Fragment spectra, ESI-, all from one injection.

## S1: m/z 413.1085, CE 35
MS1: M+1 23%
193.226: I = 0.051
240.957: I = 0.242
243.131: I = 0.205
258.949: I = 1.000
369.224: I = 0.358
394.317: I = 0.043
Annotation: Ion formula probably C18H21O11-. This scan alone may not settle the call. Much of the strong signal is not assigned to this ion. It comes off at 41.2 min.

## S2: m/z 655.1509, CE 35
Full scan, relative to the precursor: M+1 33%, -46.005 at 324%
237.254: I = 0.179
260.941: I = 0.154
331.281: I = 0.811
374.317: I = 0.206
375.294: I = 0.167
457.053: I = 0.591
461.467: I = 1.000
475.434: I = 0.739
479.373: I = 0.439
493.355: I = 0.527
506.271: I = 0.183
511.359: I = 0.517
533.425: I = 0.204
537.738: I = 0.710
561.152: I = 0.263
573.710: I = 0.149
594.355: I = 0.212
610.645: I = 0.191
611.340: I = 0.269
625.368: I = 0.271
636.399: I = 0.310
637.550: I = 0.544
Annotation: Ion formula probably C28H31O18-. Much of the strong signal is not assigned to this ion. It comes off at 41.5 min.

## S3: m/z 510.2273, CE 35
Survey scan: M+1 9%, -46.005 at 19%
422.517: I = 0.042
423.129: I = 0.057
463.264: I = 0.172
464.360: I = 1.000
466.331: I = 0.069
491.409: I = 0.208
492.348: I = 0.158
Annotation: Ion formula probably C22H37O13-. The selected precursor is its M+1 isotope peak. It comes off at 41.5 min.

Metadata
Listed for the study as a whole: Petroselinum crispum, blank sample
Mass spectrometer: LTQ-FT (Thermo Fisher Scientific)
Run details: cultivar: Paramount; tissue: shoot; treatment: cultivation shelf grown, 34S labeled; organism: Petroselinum crispum
Study: LC-MS analysis of parsley
